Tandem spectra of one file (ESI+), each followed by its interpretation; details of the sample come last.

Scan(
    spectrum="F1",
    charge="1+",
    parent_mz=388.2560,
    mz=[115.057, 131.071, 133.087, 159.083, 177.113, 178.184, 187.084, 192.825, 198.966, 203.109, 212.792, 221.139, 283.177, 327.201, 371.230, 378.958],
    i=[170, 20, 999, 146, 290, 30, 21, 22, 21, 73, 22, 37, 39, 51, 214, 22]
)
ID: Likely Octaethylene glycol, OCCOCCOCCOCCOCCOCCOCCOCCO (C16H34O9, [M+NH4]+). A better scan would help confirm this. (p = 0.72). Retention time: 2.4 min.
Peak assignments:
  m/z 133.087 C6H13O3+ (*CCOCCOCCO)
  m/z 177.113 C8H17O4+ (*CCOCCOCCOCCO)
  m/z 371.230 C16H35O9+ (loss of NH3)
Candidates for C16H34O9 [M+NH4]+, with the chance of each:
  Octaethylene glycol, OCCOCCOCCOCCOCCOCCOCCOCCO: 0.72
  other: 0.28

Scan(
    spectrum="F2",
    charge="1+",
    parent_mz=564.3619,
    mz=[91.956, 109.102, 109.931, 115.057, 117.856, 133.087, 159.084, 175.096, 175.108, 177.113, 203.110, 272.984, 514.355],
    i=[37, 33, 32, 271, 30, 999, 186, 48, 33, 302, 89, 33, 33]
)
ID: Likely dodecaethylene glycol, OCCOCCOCCOCCOCCOCCOCCOCCOCCOCCOCCOCCO (C24H50O13, [M+NH4]+). Likely class: Organooxygen compounds. (p = 0.74). Retention time: 2.5 min.
Peak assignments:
  m/z 133.087 C6H13O3+ (*CCOCCOCCO)
  m/z 177.113 C8H17O4+ (*CCOCCOCCOCCO)
Candidates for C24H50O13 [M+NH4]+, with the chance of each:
  dodecaethylene glycol, OCCOCCOCCOCCOCCOCCOCCOCCOCCOCCOCCOCCO: 0.74
  other: 0.26

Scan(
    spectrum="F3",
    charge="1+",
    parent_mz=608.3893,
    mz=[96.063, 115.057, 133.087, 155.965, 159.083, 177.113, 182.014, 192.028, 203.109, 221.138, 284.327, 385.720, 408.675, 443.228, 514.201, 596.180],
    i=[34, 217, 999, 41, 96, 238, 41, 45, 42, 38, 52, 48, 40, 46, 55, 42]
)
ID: Likely HO-PEG13-OH, OCCOCCOCCOCCOCCOCCOCCOCCOCCOCCOCCOCCOCCO (C26H54O14, [M+NH4]+). A better scan would help confirm this. (p = 0.73). Retention time: 2.5 min.
Peak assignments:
  m/z 133.087 C6H13O3+ (*CCOCCOCCO)
  m/z 177.113 C8H17O4+ (*CCOCCOCCOCCO)
Candidates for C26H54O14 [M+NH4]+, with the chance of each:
  HO-PEG13-OH, OCCOCCOCCOCCOCCOCCOCCOCCOCCOCCOCCOCCOCCO: 0.73
  other: 0.27

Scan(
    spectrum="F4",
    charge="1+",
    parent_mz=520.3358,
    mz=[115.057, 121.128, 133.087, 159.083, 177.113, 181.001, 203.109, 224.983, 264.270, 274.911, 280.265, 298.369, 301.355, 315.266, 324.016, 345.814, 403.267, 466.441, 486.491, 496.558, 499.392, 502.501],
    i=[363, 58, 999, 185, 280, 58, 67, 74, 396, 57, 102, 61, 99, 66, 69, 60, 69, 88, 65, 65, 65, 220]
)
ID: The ion is C22H50NO12+. A better scan would help confirm this. (p = 0.92). Retention time: 2.6 min.
Peak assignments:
  m/z 133.087 C6H13O3+
  m/z 177.113 C8H17O4+
  m/z 264.270 C18H34N+
  m/z 280.265 C18H34NO+

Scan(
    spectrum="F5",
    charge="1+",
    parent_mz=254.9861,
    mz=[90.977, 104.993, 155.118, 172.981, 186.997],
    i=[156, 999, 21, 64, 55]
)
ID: Likely salt cluster ion: C5H7O6Na4+. (p = 0.97). Retention time: 2.7 min.

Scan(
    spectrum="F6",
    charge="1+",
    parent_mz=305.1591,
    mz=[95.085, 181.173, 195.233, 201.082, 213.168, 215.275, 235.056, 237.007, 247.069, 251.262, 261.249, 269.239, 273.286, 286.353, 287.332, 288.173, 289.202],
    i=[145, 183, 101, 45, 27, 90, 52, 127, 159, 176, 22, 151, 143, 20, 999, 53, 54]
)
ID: Best ion formula, uncertain: C12H26NaO7+. This ion alone may not settle the call. Some main peaks are unassigned, so the spectrum may be mixed. Retention time: 2.7 min.

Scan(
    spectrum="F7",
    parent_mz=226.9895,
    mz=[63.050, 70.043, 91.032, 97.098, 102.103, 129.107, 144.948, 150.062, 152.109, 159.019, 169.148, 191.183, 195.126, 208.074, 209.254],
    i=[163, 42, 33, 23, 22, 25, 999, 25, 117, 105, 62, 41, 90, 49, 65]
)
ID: Reads as inorganic or metal-containing ion. A better scan would help confirm this. (p = 0.78). Retention time: 2.7 min.

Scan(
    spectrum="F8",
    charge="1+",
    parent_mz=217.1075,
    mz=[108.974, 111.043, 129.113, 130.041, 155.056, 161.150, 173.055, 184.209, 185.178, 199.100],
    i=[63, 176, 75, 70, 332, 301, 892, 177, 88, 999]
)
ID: Best ion formula, uncertain: C10H17O5+. A better scan would help confirm this. Some main peaks are unassigned, so the spectrum may be mixed. Retention time: 2.8 min.

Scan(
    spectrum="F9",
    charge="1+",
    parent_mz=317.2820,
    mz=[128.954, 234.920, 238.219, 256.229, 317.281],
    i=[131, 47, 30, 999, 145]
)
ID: Best ion formula, uncertain: C17H37N2O3+. A better scan would help confirm this. (p = 0.60). Retention time: 2.8 min.
Peak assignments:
  m/z 256.229 C15H30NO2+ (loss of C2H7NO)
  m/z 317.281 C17H37N2O3+ precursor

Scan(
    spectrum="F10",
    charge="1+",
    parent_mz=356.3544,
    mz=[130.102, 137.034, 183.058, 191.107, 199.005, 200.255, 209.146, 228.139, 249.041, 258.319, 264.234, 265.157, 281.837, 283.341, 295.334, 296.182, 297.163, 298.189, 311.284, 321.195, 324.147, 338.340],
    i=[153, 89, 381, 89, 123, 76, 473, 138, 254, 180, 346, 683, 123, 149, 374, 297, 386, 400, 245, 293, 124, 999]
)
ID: Best ion formula, uncertain: C22H46NO2+. Some main peaks are unassigned, so the spectrum may be mixed. Retention time: 3.0 min.

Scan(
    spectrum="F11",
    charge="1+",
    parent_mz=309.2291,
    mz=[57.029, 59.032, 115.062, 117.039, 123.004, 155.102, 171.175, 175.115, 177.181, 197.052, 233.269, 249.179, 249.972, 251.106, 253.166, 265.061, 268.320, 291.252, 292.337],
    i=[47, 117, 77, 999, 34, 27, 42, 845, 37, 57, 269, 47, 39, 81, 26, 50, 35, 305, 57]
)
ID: Best ion formula, uncertain: C15H33O6+. A better scan would help confirm this. Some main peaks are unassigned, so the spectrum may be mixed. Retention time: 3.0 min.

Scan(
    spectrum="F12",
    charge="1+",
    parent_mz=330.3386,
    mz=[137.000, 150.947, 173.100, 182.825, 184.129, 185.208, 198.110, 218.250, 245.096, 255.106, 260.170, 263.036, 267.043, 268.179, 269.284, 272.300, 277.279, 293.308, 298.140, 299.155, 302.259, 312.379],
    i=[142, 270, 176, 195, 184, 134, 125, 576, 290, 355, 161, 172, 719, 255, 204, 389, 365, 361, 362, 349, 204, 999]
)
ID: Best ion formula, uncertain: C20H44NO2+. Some main peaks are unassigned, so the spectrum may be mixed. Retention time: 3.3 min.

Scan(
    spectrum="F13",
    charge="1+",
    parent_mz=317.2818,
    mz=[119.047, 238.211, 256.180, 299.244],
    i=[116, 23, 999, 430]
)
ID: The ion is C17H37N2O3+. A better scan would help confirm this. Some main peaks are unassigned, so the spectrum may be mixed. Retention time: 3.4 min.

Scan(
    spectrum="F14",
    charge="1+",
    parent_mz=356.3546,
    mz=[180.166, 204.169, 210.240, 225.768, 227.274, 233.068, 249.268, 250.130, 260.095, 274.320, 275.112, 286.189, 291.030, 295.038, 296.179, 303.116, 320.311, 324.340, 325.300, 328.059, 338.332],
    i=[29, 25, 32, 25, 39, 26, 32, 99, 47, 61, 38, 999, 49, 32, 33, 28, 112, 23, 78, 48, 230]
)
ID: Best ion formula, uncertain: C22H46NO2+. A better scan would help confirm this. Some main peaks are unassigned, so the spectrum may be mixed. Retention time: 3.4 min.

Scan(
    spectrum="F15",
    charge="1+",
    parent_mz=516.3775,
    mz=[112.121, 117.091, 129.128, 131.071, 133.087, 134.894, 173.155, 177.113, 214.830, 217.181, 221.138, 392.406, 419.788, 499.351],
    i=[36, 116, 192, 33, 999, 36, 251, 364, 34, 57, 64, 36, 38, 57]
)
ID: Tentatively CCCCCCOCCOCCOCCOCCOCCOCCOCCOCCOCCO (C24H50O10, [M+NH4]+). Likely class: Organooxygen compounds. (p = 0.62). Retention time: 3.5 min.
Peak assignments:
  m/z 117.091 C6H13O2+
  m/z 129.128 C8H17O+
  m/z 133.087 C6H13O3+
  m/z 173.155 C10H21O2+
  m/z 177.113 C8H17O4+
  m/z 217.181 C12H25O3+
  m/z 499.351 C24H51O10+ (loss of NH3)
Candidates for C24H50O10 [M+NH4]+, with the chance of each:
  CCCCCCOCCOCCOCCOCCOCCOCCOCCOCCOCCO: 0.62
  CCC(C)CCOCCOCCOCCOCCOCCOCCOCCOCCOCCO (in silico): 0.03
  other: 0.35

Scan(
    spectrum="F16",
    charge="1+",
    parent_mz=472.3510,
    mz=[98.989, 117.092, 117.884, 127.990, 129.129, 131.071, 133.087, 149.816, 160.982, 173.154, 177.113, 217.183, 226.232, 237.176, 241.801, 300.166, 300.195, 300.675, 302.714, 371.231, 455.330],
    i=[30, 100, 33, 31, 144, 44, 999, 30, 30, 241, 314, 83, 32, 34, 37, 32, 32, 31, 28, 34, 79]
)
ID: Tentatively CCCCCCOCCOCCOCCOCCOCCOCCOCCOCCO (C22H46O9, [M+NH4]+). Likely class: Organooxygen compounds. (p = 0.64). Retention time: 3.5 min.
Peak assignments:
  m/z 117.092 C6H13O2+
  m/z 129.129 C8H17O+
  m/z 131.071 C6H11O3+
  m/z 133.087 C6H13O3+
  m/z 173.154 C10H21O2+
  m/z 177.113 C8H17O4+
Candidates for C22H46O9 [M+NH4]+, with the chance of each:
  CCCCCCOCCOCCOCCOCCOCCOCCOCCOCCO: 0.64
  CCC(C)CCOCCOCCOCCOCCOCCOCCOCCOCCO: 0.08
  other: 0.28

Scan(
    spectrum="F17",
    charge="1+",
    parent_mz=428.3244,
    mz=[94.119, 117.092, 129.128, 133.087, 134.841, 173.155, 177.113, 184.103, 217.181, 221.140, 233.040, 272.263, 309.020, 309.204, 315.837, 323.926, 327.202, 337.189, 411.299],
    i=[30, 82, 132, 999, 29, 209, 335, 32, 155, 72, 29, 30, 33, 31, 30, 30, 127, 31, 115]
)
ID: Tentatively CCCCCCOCCOCCOCCOCCOCCOCCOCCO (C20H42O8, [M+NH4]+). Likely class: Organooxygen compounds. (p = 0.51). Retention time: 3.5 min.
Peak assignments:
  m/z 117.092 C6H13O2+
  m/z 129.128 C8H17O+
  m/z 133.087 C6H13O3+
  m/z 173.155 C10H21O2+
  m/z 177.113 C8H17O4+
  m/z 217.181 C12H25O3+
  m/z 221.140 C10H21O5+
Candidates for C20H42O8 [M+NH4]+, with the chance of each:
  CCCCCCOCCOCCOCCOCCOCCOCCOCCO: 0.51
  CCC(C)CCOCCOCCOCCOCCOCCOCCOCCO: 0.10
  CC(C)(C)CCOCCOCCOCCOCCOCCOCCOCCO: 0.06
  CCCC(C)COCCOCCOCCOCCOCCOCCOCCO: 0.03
  other: 0.30

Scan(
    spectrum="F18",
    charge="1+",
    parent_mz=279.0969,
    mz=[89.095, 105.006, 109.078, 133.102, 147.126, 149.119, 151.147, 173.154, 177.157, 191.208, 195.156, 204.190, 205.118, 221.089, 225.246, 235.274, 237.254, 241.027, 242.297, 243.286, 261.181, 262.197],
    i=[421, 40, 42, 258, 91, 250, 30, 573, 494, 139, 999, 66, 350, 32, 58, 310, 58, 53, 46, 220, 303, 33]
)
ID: No annotation. Retention time: 3.6 min.

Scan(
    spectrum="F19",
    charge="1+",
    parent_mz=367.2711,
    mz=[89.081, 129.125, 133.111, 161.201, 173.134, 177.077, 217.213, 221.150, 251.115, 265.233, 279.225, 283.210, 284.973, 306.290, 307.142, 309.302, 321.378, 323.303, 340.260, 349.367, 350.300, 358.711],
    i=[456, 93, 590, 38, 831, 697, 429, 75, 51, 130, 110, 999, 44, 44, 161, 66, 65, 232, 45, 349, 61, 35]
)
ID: The ion is C18H39O7+. A better scan would help confirm this. Retention time: 3.6 min.

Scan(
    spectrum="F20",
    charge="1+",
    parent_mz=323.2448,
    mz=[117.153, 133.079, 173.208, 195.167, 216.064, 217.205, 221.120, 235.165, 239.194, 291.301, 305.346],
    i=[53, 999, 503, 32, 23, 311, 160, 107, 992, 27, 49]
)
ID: The ion is C16H35O6+. A better scan would help confirm this. Some main peaks are unassigned, so the spectrum may be mixed. Retention time: 3.7 min.

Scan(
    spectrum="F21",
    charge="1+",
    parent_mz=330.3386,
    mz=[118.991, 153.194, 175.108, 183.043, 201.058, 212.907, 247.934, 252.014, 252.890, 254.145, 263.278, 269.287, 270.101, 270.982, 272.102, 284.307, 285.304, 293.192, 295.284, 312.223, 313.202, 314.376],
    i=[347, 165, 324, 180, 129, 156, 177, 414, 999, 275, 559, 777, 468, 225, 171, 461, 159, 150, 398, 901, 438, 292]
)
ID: Best ion formula, uncertain: C20H44NO2+. Some main peaks are unassigned, so the spectrum may be mixed. Retention time: 3.7 min.

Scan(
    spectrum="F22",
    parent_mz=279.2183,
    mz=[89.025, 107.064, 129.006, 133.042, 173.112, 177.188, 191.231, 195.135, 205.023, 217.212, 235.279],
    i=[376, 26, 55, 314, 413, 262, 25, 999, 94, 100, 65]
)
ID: The ion is C14H31O5+. A better scan would help confirm this. Some main peaks are unassigned, so the spectrum may be mixed. Retention time: 3.8 min.

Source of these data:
Sample origin: Homo sapiens
MS platform: LTQ Orbitrap Velos
Study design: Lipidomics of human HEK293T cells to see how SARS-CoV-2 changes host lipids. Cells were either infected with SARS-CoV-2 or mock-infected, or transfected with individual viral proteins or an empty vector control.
This injection: material: cells; time: 48 h; strain: HEK293T; treatment: viral protein orf9c plasmid
Data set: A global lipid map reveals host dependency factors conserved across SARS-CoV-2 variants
